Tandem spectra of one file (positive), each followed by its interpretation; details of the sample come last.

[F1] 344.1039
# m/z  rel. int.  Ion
70.0649  999  C4H8N+
71.0684  172
72.0808  220  C4H10N+
86.0965  713  C5H12N+
140.9159  82
141.1027  82  C7H13N2O+
199.1803  81  C11H23N2O+
291.9186  75
Best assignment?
Likely formula C12H23N3O4S ([M+K]+, ion C12H23KN3O4S+). This ion alone may not settle the call. Retention time: 6.2 min. Energy setting: 50.

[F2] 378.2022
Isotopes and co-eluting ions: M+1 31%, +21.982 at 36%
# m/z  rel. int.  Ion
55.0543  78  C4H7+
70.0650  503  C4H8N+
72.0807  644  C4H10N+
91.0539  348  C7H7+
116.0707  447  C5H10NO2+
119.0491  90  C8H7O+
120.0808  37
126.0908  38
130.0652  128  C9H8N+
136.0755  999  C8H10NO+
157.0758  59  C10H9N2+
158.0601  52  C10H8NO+
175.0866  112  C10H11N2O+
203.0811  176  C11H11N2O2+
235.1447  110  C13H19N2O2+
245.0932  133
Best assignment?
Tentatively Val-Tyr-Pro, CC(C)C(N)C(=O)NC(Cc1ccc(O)cc1)C(=O)N1CCCC1C(=O)O or a related isomer (C19H27N3O5, [M+H]+). Retention time: 6.2 min. Energy setting: 50.
Ranked candidates for C19H27N3O5 [M+H]+: Val-Tyr-Pro, CC(C)C(N)C(=O)NC(Cc1ccc(O)cc1)C(=O)N1CCCC1C(=O)O (0.52); Tyr-Val-Pro, CC(C)C(NC(=O)C(N)Cc1ccc(O)cc1)C(=O)N1CCCC1C(=O)O (0.05); none of these (0.43)

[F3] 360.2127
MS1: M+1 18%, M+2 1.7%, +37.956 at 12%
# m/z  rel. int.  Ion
55.0541  73  C4H7+
56.0494  30
69.0698  32
72.0807  999  C4H10N+
84.0443  441  C4H6NO+
86.0963  706  C5H12N+
102.0548  237  C4H8NO2+
118.0863  32
129.0659  32
132.1018  170  C6H14NO2+
138.0911  100  C8H12NO+
155.1176  24
156.1020  83  C8H14NO2+
183.1127  349  C9H15N2O2+
185.1650  30
186.0915  23
197.1276  50  C10H17N2O2+
201.1232  342  C9H17N2O3+
211.1080  28
215.1391  75  C10H19N2O3+
What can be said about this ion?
Tentatively Glu-Val-Leu, CC(C)CC(NC(=O)C(NC(=O)C(N)CCC(=O)O)C(C)C)C(=O)O or a related isomer (C16H29N3O6, [M+H]+). Retention time: 6.2 min. Energy setting: 50.
Ranked candidates for C16H29N3O6 [M+H]+: Glu-Val-Ile, CCC(C)C(NC(=O)C(NC(=O)C(N)CCC(=O)O)C(C)C)C(=O)O (0.30); Glu-Val-Leu, CC(C)CC(NC(=O)C(NC(=O)C(N)CCC(=O)O)C(C)C)C(=O)O (0.10); none of these (0.60)

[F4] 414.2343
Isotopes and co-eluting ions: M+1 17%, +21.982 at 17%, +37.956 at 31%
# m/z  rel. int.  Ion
70.0650  999  C4H8N+
72.0806  209  C4H10N+
86.0964  44  C5H12N+
127.0864  248  C6H11N2O+
143.1176  101  C7H15N2O+
155.0814  161  C7H11N2O2+
167.0822  22
171.1128  30
183.1494  54  C10H19N2O+
187.1075  191  C8H15N2O3+
226.1180  24
227.1018  30
244.1292  88  C10H18N3O4+
What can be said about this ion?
Tentatively CC(N)C(=O)NC(C(=O)NCC(=O)N1CCCC1C(=O)NC(C)C(=O)O)C(C)C or a related isomer (C18H31N5O6, [M+H]+). Likely class: Polypeptides. Retention time: 6.2 min. Energy setting: 50.
Ranked candidates for C18H31N5O6 [M+H]+: CC(N)C(=O)NC(C(=O)NCC(=O)N1CCCC1C(=O)NC(C)C(=O)O)C(C)C (0.39); CC(NC(=O)C1CCCN1C(=O)CNC(=O)C(C)NC(=O)C(N)C(C)C)C(=O)O (in silico) (0.03); none of these (0.58)

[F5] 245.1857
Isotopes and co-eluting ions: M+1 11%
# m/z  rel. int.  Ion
58.0652  21
69.0697  76  C5H9+
70.0650  178  C4H8N+
72.0807  31
86.0598  108  C4H8NO+
86.0963  999  C5H12N+
98.0599  21
132.1020  25
What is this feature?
Tentatively H-Leu-Ile-OH, CCC(C)C(NC(=O)C(N)CC(C)C)C(=O)O or a related isomer (C12H24N2O3, [M+H]+). Likely class: Carboxylic acids and derivatives. Retention time: 6.2 min. Energy setting: 50.

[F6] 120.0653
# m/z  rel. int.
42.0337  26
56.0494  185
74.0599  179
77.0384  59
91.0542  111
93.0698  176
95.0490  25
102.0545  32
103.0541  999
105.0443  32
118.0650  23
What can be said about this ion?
Ion formula C4H10NO3+; adduct and structure open. The spectrum may be mixed. Retention time: 6.2 min. Energy setting: 50.

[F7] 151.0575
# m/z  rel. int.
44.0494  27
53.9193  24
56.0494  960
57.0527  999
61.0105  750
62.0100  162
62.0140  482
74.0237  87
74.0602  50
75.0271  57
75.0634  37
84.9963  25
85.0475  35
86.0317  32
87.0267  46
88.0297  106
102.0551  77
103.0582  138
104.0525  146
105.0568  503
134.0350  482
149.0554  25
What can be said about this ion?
Small ions: 74.0237 C2H4NO2+, 56.0494 C3H6N+. The spectrum may be mixed. Retention time: 6.2 min. Energy setting: 50.

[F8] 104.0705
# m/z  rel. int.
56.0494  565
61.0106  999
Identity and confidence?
Likely formula C4H9NO2 ([M+H]+, ion C4H10NO2+). Much of the strong signal is not assigned to this ion. The spectrum may be mixed. Retention time: 6.2 min. Energy setting: 50.

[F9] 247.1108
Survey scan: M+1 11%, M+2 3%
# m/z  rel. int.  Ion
56.0494  29
61.0106  22
70.0650  999  C4H8N+
116.0705  31
What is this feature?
[M+H]+ of C10H18N2O3S; probably Methionylproline, CSCCC(N)C(=O)N1CCCC1C(=O)O or a near isomer. Retention time: 6.2 min. Energy setting: 50.
Ranked candidates for C10H18N2O3S [M+H]+: Methionylproline, CSCCC(N)C(=O)N1CCCC1C(=O)O (0.73); Prolyl-Methionine, CSCCC(NC(=O)C1CCCN1)C(=O)O (0.04); none of these (0.23)

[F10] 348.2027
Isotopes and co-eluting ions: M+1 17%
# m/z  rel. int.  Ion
55.0543  75  C4H7+
56.0494  222  C3H6N+
58.0650  83  C3H8N+
61.0107  38
70.0651  57  C4H8N+
72.0807  774  C4H10N+
73.0395  34
74.0599  453  C3H8NO+
84.0443  84  C4H6NO+
84.0811  21
96.0808  34
101.0708  255  C4H9N2O+
104.0529  66
110.0968  80  C7H12N+
112.0762  24
112.1124  46  C7H14N+
120.0804  28
128.1070  224  C7H14NO+
129.1023  84  C6H13N2O+
133.0322  49
150.0587  95
155.1173  22
173.1283  999  C8H17N2O2+
201.1227  33
Which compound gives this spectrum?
Ion formula C17H26N5O3+; adduct and structure open. A better scan would help confirm this. Retention time: 6.2 min. Energy setting: 50.

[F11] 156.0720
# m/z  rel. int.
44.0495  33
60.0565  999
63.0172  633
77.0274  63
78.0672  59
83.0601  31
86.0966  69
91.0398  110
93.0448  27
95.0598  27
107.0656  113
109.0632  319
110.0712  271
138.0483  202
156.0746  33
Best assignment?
Not annotated. Retention time: 6.2 min. Energy setting: 50.

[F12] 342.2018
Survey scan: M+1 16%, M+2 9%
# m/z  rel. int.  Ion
55.0542  79  C4H7+
69.0697  30
70.0650  135  C4H8N+
72.0807  845  C4H10N+
84.0443  428  C4H6NO+
86.0963  999  C5H12N+
98.0963  22
118.0862  57  C5H12NO2+
129.0655  43  C5H9N2O2+
132.1019  252  C6H14NO2+
138.0916  66  C8H12NO+
155.1178  25
183.1128  311  C9H15N2O2+
183.1475  22
197.1290  60  C10H17N2O2+
Annotation?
Likely formula C16H27N3O5 ([M+H]+, ion C16H28N3O5+). Likely class: Carboxylic acids and derivatives. Retention time: 6.2 min. Energy setting: 50.
Ranked candidates for C16H27N3O5 [M+H]+: CC(C)CC(NC(=O)C(NC(=O)C1CCC(=O)N1)C(C)C)C(=O)O (in silico) (0.09); CCC(C)C(NC(=O)C(NC(=O)C1CCC(=O)N1)C(C)C)C(=O)O (in silico) (0.04); none of these (0.87)

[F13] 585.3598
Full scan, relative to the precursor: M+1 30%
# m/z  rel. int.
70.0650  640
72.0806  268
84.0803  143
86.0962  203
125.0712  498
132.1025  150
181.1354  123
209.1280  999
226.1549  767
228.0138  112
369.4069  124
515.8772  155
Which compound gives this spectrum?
Tentative formulas, best first: C27H49N6O8+ 0.56. Top candidate: [M+H]+ of C27H48N6O8. Under C27H49N6O8+: main product ions: 228.0138 C8H6NO7+, 226.1549 C11H20N3O2+, 209.1280 C11H17N2O2+, 132.1025 C6H14NO2+, 125.0712 C6H9N2O+, 86.0962 C5H12N+, 84.0803 C5H10N+, 72.0806 C4H10N+, 70.0650 C4H8N+. Retention time: 6.2 min. Energy setting: 50.

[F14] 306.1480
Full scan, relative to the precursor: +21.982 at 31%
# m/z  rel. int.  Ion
63.0454  165
72.0806  999  C4H10N+
104.0526  190  C4H10NS+
129.1025  752  C6H13N2O+
205.2570  203
Best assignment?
Tentatively Val-Gly-Met, CSCCC(NC(=O)CNC(=O)C(N)C(C)C)C(=O)O or a related isomer (C12H23N3O4S, [M+H]+). Likely class: Carboxylic acids and derivatives. Retention time: 6.2 min. Energy setting: 50.
Ranked candidates for C12H23N3O4S [M+H]+: Gly-Val-Met, CSCCC(NC(=O)C(NC(=O)CN)C(C)C)C(=O)O (0.30); Val-Gly-Met, CSCCC(NC(=O)CNC(=O)C(N)C(C)C)C(=O)O (0.12); Met-Val-Gly, CSCCC(N)C(=O)NC(C(=O)NCC(=O)O)C(C)C (0.04); none of these (0.54)

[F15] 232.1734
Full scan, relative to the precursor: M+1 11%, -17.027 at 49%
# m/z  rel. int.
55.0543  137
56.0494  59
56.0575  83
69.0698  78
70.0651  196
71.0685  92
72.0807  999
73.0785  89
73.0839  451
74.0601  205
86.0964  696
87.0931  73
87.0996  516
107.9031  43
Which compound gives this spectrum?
Tentatively ValylIsoleucine, CCC(C)C(NC(=O)C(N)C(C)C)C(=O)O or a related isomer (C11H22N2O3, [M+H]+). Likely class: Carboxylic acids and derivatives. The selected precursor is its M+1 isotope peak. Retention time: 6.2 min. Energy setting: 50.

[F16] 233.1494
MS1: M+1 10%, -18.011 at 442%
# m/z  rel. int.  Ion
56.0494  219  C3H6N+
57.0334  40
58.0650  43  C3H8N+
74.0599  999  C3H8NO+
84.0443  31
86.0963  319  C5H12N+
132.1018  118  C6H14NO2+
187.1441  50  C9H19N2O2+
Which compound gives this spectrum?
Likely formula C10H20N2O4 ([M+H]+, ion C10H21N2O4+). Likely class: Carboxylic acids and derivatives. Retention time: 6.2 min. Energy setting: 50.
Ranked candidates for C10H20N2O4 [M+H]+: Threonylleucine, CC(C)CC(NC(=O)C(N)C(C)O)C(=O)O (0.30); Thr-Ile, CCC(C)C(NC(=O)C(N)C(C)O)C(=O)O (0.10); none of these (0.60)

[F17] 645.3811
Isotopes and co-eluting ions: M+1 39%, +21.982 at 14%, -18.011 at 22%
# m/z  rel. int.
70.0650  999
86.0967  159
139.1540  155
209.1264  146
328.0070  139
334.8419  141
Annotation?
Small ions: 86.0967 C5H12N+, 70.0650 C4H8N+. Commonly read as 86.0967 (leucine or isoleucine immonium), 70.0650 (proline immonium), though other structures fit. Retention time: 6.2 min. Energy setting: 50.

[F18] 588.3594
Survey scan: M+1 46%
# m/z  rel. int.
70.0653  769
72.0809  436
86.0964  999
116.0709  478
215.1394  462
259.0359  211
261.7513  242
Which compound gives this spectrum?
Small ions: 116.0709 C5H10NO2+, 86.0964 C5H12N+, 72.0809 C4H10N+, 70.0653 C4H8N+. Commonly read as 86.0964 (leucine or isoleucine immonium), 70.0653 (proline immonium), though other structures fit. Retention time: 6.2 min. Energy setting: 50.

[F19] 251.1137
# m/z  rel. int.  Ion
56.0493  20
72.0809  21
81.0447  42  C4H5N2+
82.0525  132
83.0600  78  C4H7N2+
86.0602  25
86.0965  156  C5H12N+
93.0450  37
95.0599  70  C5H7N2+
110.0712  999  C5H8N3+
138.0661  22
166.0607  120  C7H8N3O2+
178.1340  167
223.1558  67
234.1236  24
251.1147  134  C11H15N4O3+ (precursor)
What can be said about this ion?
Likely formula C11H14N4O3 ([M+H]+, ion C11H15N4O3+). Likely class: Carboxylic acids and derivatives. The spectrum may be mixed. Retention time: 6.2 min. Energy setting: 50.

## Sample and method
MS platform: Thermo Orbitrap Exploris 240
This injection: run type: pooled QC; material: Bacterial cells
Data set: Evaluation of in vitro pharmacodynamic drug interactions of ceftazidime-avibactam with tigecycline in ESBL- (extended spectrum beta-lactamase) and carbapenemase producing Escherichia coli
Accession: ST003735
